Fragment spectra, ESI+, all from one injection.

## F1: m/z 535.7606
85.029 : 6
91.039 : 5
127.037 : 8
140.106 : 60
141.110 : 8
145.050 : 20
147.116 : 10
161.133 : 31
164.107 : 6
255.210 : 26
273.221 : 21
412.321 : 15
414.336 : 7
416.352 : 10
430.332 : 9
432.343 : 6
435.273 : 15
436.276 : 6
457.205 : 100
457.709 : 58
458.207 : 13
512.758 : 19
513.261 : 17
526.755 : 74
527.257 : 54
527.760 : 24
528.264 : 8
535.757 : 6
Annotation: By mass alone: 164.107 C10H14NO+, 145.050 C6H9O4+, 91.039 C3H7O3+. tR 261 s.

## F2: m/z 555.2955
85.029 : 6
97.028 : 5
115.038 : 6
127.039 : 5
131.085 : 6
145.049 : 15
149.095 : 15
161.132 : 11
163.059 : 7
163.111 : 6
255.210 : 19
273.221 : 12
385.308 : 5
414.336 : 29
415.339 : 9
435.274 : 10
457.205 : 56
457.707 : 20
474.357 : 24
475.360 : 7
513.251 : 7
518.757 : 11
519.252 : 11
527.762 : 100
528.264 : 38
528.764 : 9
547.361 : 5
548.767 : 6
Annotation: By mass alone: 161.132 C12H17+, 131.085 C10H11+, 127.039 C6H7O3+, 115.038 C5H7O3+, 85.029 C4H5O2+. tR 256 s.

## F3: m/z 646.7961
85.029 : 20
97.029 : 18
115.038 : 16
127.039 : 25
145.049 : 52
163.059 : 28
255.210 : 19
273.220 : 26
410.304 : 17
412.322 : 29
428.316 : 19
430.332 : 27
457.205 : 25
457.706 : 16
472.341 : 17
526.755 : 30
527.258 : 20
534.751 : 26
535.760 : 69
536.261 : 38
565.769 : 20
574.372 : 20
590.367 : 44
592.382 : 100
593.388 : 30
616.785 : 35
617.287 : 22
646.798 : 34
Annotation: Losses from the precursor: CH2O to 616.785. By mass alone: 127.039 C6H7O3+, 97.029 C5H5O2+, 85.029 C4H5O2+. tR 235 s.

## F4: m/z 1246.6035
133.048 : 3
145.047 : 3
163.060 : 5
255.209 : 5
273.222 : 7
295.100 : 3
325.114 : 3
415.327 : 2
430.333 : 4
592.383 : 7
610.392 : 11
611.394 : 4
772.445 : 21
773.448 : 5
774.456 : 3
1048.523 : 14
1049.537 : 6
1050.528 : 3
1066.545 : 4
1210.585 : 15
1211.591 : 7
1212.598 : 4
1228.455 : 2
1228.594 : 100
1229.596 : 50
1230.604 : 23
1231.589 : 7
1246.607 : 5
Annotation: Best ion formula, uncertain: C56H96NO29+. Another ion of the same compound would help confirm this. Confidence 0.69. tR 228 s.
Peak formulas, by exact mass: m/z 1246.607 C56H96NO29+ (precursor); m/z 1228.594 C56H94NO28+ (H2O lost); m/z 1210.585 C56H92NO27+ (2 H2O lost); m/z 1066.545 C50H84NO23+ (C6H12O6 lost); m/z 1049.537 C47H85O25+ (C9H11NO4 lost); m/z 1048.523 C54H80O20+•; m/z 772.445 C39H66NO14+; m/z 273.222 C19H29O+; m/z 163.060 C6H11O5+

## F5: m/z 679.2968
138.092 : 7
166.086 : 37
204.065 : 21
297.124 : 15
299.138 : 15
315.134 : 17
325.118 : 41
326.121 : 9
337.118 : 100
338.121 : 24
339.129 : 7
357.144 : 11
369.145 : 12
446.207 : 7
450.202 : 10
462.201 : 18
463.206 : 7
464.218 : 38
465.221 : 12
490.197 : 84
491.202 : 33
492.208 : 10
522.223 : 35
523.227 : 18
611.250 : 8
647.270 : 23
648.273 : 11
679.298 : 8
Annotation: [M+H]+ of C35H42N4O10; best candidate, uncertain: Hv-NCC-1, COC(=O)C1C(=O)c2c([nH]c(Cc3[nH]c(C=O)c(C)c3CCO)c2C)C1c1[nH]c(CC2NC(=O)C(C(O)CO)=C2C)c(C)c1CCC(=O)O. Confidence 0.69. tR 260 s.
Peak formulas, by exact mass: m/z 679.298 C35H43N4O10+ (precursor); m/z 647.270 C34H39N4O9+ (CH4O lost); m/z 611.250 C34H35N4O7+ (CH8O3 lost); m/z 523.227 C25H35N2O10+ (C10H8N2 lost); m/z 522.223 C28H32N3O7+ (C7H11NO3 lost); m/z 490.197 C27H28N3O6+ (C8H15NO4 lost); m/z 464.218 C26H30N3O5+; m/z 462.201 C26H28N3O5+; m/z 450.202 C25H28N3O5+; m/z 446.207 C26H28N3O4+; m/z 369.145 C20H21N2O5+; m/z 357.144 C19H21N2O5+; m/z 337.118 C19H17N2O4+; m/z 325.118 C18H17N2O4+; m/z 315.134 C17H19N2O4+; m/z 299.138 C17H19N2O3+; m/z 297.124 C17H17N2O3+; m/z 204.065 C11H10NO3+; m/z 166.086 C9H12NO2+; m/z 138.092 C8H12NO+
Candidates for C35H42N4O10 [M+H]+, with the chance of each: 69% Hv-NCC-1, COC(=O)C1C(=O)c2c([nH]c(Cc3[nH]c(C=O)c(C)c3CCO)c2C)C1c1[nH]c(CC2NC(=O)C(C(O)CO)=C2C)c(C)c1CCC(=O)O; 31% something else

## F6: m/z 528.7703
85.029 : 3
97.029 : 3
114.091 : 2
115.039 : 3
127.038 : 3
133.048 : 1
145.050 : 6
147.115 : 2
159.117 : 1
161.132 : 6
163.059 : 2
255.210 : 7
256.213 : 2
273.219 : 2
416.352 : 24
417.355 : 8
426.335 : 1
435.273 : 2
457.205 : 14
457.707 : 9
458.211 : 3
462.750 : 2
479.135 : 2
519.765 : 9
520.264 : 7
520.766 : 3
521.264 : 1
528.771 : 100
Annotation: By mass alone: 161.132 C12H17+, 159.117 C12H15+, 145.050 C6H9O4+, 115.039 C5H7O3+, 97.029 C5H5O2+, 85.029 C4H5O2+. tR 254 s.

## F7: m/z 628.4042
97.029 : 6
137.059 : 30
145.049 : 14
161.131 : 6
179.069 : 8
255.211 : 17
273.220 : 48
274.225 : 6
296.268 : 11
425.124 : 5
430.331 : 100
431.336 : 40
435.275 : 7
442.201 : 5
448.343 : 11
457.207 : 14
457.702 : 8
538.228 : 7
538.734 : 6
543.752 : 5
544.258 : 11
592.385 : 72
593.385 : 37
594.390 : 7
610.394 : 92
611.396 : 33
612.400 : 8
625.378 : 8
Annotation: Losses from the precursor: H2O to 610.394. Tentative formulas, best first: C33H58NO10+ (score 0.87, explains 63%). The first would be C33H57NO10 as [M+H]+. Assuming C33H58NO10+: fragment formulas: 610.394 C33H56NO9+, 592.385 C33H54NO8+, 457.207 C22H33O10+, 448.343 C27H46NO4+, 435.275 C25H39O6+, 430.331 C27H44NO3+, 273.220 C19H29O+, 255.211 C19H27+, 145.049 C6H9O4+, 137.059 C8H9O2+, 97.029 C5H5O2+. tR 229 s.

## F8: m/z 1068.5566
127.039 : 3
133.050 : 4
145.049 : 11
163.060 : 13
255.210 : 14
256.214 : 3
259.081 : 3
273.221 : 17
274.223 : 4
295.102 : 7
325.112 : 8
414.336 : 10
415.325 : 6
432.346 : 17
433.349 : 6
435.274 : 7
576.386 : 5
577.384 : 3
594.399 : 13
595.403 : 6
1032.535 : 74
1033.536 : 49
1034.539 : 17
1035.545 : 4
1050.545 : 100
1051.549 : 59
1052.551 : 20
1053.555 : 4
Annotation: Best ion formula, uncertain: C50H86NO23+. Confidence 0.50. tR 240 s.
Peak formulas, by exact mass: m/z 1050.545 C50H84NO22+ (H2O lost); m/z 1032.535 C50H82NO21+ (2 H2O lost); m/z 594.399 C33H56NO8+; m/z 435.274 C25H39O6+; m/z 432.346 C27H46NO3+; m/z 414.336 C27H44NO2+; m/z 325.112 C12H21O10+; m/z 295.102 C11H19O9+; m/z 273.221 C19H29O+; m/z 255.210 C19H27+; m/z 163.060 C6H11O5+; m/z 145.049 C6H9O4+

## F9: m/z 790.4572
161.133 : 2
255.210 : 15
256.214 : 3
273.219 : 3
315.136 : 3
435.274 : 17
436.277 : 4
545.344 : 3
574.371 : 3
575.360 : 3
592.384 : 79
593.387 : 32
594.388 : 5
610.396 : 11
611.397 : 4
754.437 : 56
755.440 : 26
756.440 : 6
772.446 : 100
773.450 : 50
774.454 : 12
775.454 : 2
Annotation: Best ion formula, uncertain: C39H68NO15+. Another ion of the same compound would help confirm this. Confidence 0.60. tR 228 s.
Peak formulas, by exact mass: m/z 772.446 C39H66NO14+ (H2O lost); m/z 754.437 C39H64NO13+ (2 H2O lost); m/z 610.396 C33H56NO9+ (C6H12O6 lost); m/z 592.384 C33H54NO8+ (C6H14O7 lost); m/z 435.274 C25H39O6+; m/z 255.210 C19H27+

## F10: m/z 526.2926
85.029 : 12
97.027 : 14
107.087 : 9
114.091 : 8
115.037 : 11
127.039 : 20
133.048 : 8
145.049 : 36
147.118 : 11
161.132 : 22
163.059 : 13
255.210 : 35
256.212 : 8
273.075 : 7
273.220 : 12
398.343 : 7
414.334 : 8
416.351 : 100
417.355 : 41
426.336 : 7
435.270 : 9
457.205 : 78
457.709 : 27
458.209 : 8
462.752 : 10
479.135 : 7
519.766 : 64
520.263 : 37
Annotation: By mass alone: 161.132 C12H17+, 127.039 C6H7O3+, 114.091 C6H12NO+. tR 254 s.

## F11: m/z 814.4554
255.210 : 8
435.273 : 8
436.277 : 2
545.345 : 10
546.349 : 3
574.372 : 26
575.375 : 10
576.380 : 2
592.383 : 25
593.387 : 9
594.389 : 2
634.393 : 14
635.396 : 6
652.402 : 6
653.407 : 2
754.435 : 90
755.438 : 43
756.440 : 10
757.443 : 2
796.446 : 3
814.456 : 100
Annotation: Losses from the precursor: C2H4O2 to 754.435, C6H12O6 to 634.393. tR 236 s.

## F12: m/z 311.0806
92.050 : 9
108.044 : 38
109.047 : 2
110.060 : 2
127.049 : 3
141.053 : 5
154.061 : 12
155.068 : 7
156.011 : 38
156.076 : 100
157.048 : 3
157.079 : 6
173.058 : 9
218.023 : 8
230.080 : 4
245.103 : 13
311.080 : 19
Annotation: Likely Sulfadimethoxine, COc1cc(NS(=O)(=O)c2ccc(N)cc2)nc(OC)n1 (C12H14N4O4S, [M+H]+). Confidence 0.79. tR 258 s.
Peak formulas, by exact mass: m/z 311.080 C12H15N4O4S+ (precursor); m/z 245.103 C12H13N4O2+ (H2O2S lost); m/z 218.023 C6H8N3O4S+ (C6H7N lost); m/z 156.076 C6H10N3O2+ (C6H5NO2S lost); m/z 156.011 C6H6NO2S+ (C6H9N3O2 lost); m/z 154.061 C6H8N3O2+ (C6H7NO2S lost); m/z 108.044 C6H6NO+; m/z 92.050 C6H6N+
Candidates for C12H14N4O4S [M+H]+, with the chance of each: 79% Sulfadimethoxine, COc1cc(NS(=O)(=O)c2ccc(N)cc2)nc(OC)n1; 9% sulphamoprine, COc1cc(OC)nc(NS(=O)(=O)c2ccc(N)cc2)n1; 5% Sulfadoxine, COc1ncnc(NS(=O)(=O)c2ccc(N)cc2)c1OC; 7% something else

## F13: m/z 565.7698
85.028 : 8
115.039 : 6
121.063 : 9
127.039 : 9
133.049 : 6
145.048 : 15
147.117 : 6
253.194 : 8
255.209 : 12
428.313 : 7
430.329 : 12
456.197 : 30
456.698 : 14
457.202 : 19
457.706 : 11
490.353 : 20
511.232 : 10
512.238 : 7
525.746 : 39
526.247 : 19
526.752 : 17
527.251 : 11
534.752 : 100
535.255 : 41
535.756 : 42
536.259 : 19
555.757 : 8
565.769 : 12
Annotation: By mass alone: 147.117 C11H15+, 127.039 C6H7O3+, 115.039 C5H7O3+, 85.028 C4H5O2+. tR 248 s.

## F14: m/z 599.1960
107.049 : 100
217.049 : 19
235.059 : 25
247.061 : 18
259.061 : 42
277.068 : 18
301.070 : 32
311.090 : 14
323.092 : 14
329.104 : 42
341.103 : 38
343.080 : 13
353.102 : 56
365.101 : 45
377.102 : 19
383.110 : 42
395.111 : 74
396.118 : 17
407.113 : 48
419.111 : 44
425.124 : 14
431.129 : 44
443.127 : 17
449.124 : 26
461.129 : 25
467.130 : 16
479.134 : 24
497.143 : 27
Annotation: Likely Phloretin + C-Hex, C-Hex, O=C(CCc1ccc(O)cc1)c1c(O)c(C2OC(CO)C(O)C(O)C2O)c(O)c(C2OC(CO)C(O)C(O)C2O)c1O (C27H34O15, [M+H]+). tR 227 s.

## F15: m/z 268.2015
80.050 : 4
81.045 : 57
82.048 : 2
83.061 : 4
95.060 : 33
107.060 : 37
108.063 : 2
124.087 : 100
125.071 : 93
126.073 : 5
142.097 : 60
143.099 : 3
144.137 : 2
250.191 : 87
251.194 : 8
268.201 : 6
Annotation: [M+H]+ of C14H25N3O2; best candidate, uncertain: CCCCCCCC(=O)NC(CO)Cc1cnc[nH]1. Confidence 0.64. tR 228 s.
Peak formulas, by exact mass: m/z 268.201 C14H26N3O2+ (precursor); m/z 250.191 C14H24N3O+ (H2O lost); m/z 142.097 C6H12N3O+ (C8H14O lost); m/z 125.071 C6H9N2O+ (C8H17NO lost); m/z 124.087 C6H10N3+ (C8H16O2 lost); m/z 107.060 C6H7N2+ (C8H19NO2 lost); m/z 95.060 C5H7N2+ (C9H19NO2 lost); m/z 83.061 C4H7N2+ (C10H19NO2 lost); m/z 81.045 C4H5N2+ (C10H21NO2 lost)
Candidates for C14H25N3O2 [M+H]+, with the chance of each: 64% CCCCCCCC(=O)NC(CO)Cc1cnc[nH]1; 36% something else

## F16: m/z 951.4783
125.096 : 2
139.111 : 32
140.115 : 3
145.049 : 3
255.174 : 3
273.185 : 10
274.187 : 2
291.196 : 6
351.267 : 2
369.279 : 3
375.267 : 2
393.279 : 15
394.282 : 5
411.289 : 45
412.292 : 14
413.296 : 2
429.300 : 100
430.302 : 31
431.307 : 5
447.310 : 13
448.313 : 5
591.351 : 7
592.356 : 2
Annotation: Likely formula C45H74O21 ([M+H]+, ion C45H75O21+). Confidence 0.80. tR 259 s.
Peak formulas, by exact mass: m/z 591.351 C33H51O9+; m/z 447.310 C27H43O5+; m/z 429.300 C27H41O4+; m/z 411.289 C27H39O3+; m/z 393.279 C27H37O2+; m/z 291.196 C18H27O3+; m/z 273.185 C18H25O2+; m/z 139.111 C9H15O+

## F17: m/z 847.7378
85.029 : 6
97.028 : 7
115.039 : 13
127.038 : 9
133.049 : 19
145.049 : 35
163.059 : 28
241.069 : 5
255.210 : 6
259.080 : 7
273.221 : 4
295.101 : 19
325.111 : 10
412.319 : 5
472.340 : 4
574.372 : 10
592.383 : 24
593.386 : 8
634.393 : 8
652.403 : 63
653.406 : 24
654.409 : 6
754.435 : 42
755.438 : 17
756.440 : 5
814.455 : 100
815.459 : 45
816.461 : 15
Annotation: By mass alone: 115.039 C5H7O3+, 97.028 C5H5O2+, 85.029 C4H5O2+. tR 238 s.

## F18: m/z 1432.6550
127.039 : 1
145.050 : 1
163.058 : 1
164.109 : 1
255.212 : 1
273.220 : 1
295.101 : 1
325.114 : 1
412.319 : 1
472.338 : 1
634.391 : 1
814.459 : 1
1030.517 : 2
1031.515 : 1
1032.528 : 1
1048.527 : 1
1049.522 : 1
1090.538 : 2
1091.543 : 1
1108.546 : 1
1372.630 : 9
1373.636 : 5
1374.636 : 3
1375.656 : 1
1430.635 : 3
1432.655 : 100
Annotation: Losses from the precursor: C2H4O2 to 1372.630. By mass alone: 145.050 C6H9O4+, 127.039 C6H7O3+. tR 231 s.

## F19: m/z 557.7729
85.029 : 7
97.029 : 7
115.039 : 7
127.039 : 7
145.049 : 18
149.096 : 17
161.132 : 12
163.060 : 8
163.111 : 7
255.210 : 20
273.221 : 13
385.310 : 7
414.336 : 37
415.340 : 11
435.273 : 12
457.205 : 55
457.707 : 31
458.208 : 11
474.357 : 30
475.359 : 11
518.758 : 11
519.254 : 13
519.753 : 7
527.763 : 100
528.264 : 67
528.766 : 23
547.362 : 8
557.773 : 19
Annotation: Losses from the precursor: CH2O to 527.763. By mass alone: 163.111 C11H15O+, 163.060 C6H11O5+, 161.132 C12H17+, 149.096 C10H13O+, 127.039 C6H7O3+, 115.039 C5H7O3+, 97.029 C5H5O2+. tR 255 s.

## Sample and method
Source given for the study: food metagenome
MS platform: maXis
Study design: Food and beverage samples (tea, coffee, tomato, meat, milk and yogurt) were profiled by untargeted LC-MS/MS as part of a FoodOmics class project. The design is mainly a survey of food types, with some time-course tomato samples.
Method: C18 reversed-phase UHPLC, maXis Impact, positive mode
Time: Day 1
Extract: ethanol
Material: tomato
Project: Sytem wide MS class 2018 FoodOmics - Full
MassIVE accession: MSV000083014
